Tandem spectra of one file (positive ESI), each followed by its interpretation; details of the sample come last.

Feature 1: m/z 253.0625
{"peaks": [[147.0804, 2], [161.0961, 2], [175.0754, 12, "C11H11O2+"], [189.0910, 2, "C12H13O2+"], [207.1015, 4], [211.0520, 2, "C11H12ClO2+"], [217.0859, 17, "C13H13O3+"], [218.0937, 51, "C13H14O3+•"], [253.0624, 100, "C13H14ClO3+ precursor"]]}
Call: Likely formula C13H13ClO3 ([M+H]+, ion C13H14ClO3+). tR 9.7 min.

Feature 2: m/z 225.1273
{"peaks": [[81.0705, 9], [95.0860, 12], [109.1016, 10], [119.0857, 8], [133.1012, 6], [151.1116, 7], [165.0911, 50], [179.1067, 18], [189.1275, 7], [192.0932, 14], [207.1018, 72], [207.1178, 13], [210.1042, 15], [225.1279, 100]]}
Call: The ion is C16H17O+. tR 9.8 min.

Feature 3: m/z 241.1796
{"peaks": [[79.0548, 23, "C6H7+"], [95.0862, 21, "C7H11+"], [109.1017, 25, "C8H13+"], [121.1015, 26, "C9H13+"], [127.1119, 36, "C8H15O+"], [145.1010, 33], [147.0805, 36], [161.0961, 24, "C11H13O+"], [163.1116, 45, "C11H15O+"], [195.1170, 23], [195.1745, 23, "C13H23O+"], [205.1224, 100], [223.1123, 26], [223.1687, 58]]}
Call: The ion is C14H25O3+. tR 9.9 min.

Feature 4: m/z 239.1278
{"peaks": [[83.0862, 22, "C6H11+"], [95.0861, 43, "C7H11+"], [107.0860, 21, "C8H11+"], [109.1014, 29, "C8H13+"], [119.0860, 23, "C9H11+"], [133.1012, 33], [137.0600, 25, "C8H9O2+"], [147.1171, 26, "C11H15+"], [179.0858, 41], [183.1174, 24], [193.1222, 91, "C12H17O2+"], [201.1272, 43], [221.1165, 100], [221.1896, 28]]}
Call: Likely formula C13H18O4 ([M+H]+, ion C13H19O4+). tR 9.9 min.

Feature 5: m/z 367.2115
{"peaks": [[105.0704, 3], [107.0860, 3], [111.0444, 6, "C6H7O2+"], [119.0858, 4], [145.1013, 3], [153.0548, 8, "C8H9O3+"], [181.0495, 7, "C9H9O4+"], [181.1219, 3], [191.1067, 8, "C12H15O2+"], [209.1172, 91, "C12H17O3+"], [219.1016, 4, "C13H15O3+"], [237.1121, 100, "C13H17O4+"], [293.1751, 12, "C17H25O4+"], [311.1482, 5]]}
Call: Likely formula C20H30O6 ([M+H]+, ion C20H31O6+). tR 9.9 min.

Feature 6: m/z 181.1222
{"peaks": [[93.0705, 17, "C7H9+"], [95.0861, 11, "C7H11+"], [97.0652, 9, "C6H9O+"], [107.0860, 14, "C8H11+"], [111.0811, 8, "C7H11O+"], [111.9687, 10], [121.1015, 14, "C9H13+"], [123.0806, 6, "C8H11O+"], [125.0600, 38, "C7H9O2+"], [135.0806, 7, "C9H11O+"], [135.1170, 16, "C10H15+"], [145.1015, 9], [163.1121, 15, "C11H15O+"], [181.1222, 100, "C11H17O2+ precursor"]]}
Call: The ion is C11H17O2+. This scan alone may not settle the call. tR 10.0 min.

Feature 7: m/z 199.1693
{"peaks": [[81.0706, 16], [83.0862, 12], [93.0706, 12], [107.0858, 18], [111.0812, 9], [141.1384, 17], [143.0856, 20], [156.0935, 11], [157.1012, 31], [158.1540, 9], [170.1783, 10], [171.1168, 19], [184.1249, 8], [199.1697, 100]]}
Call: Likely formula C12H22O2 ([M+H]+, ion C12H23O2+). tR 10.1 min.

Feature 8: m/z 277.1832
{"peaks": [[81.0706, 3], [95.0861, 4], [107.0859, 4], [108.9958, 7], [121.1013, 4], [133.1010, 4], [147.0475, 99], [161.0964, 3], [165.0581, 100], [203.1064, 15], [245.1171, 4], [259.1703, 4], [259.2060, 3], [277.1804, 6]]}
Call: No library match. Tentative formulas, best first: C14H29O3S+ (64% of fragment height). Top candidate: [M+H]+ of C14H28O3S. Under C14H29O3S+: assigned ions: 165.0581 C6H13O3S+, 147.0475 C6H11O2S+, 108.9958 C2H5O3S+. tR 10.1 min.

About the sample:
Source given for the study: environmental samples
MS platform: Q Exactive
Preparation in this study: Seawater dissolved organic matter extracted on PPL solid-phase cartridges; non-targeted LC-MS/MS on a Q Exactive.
Extract: PPL solid-phase extraction
Setting: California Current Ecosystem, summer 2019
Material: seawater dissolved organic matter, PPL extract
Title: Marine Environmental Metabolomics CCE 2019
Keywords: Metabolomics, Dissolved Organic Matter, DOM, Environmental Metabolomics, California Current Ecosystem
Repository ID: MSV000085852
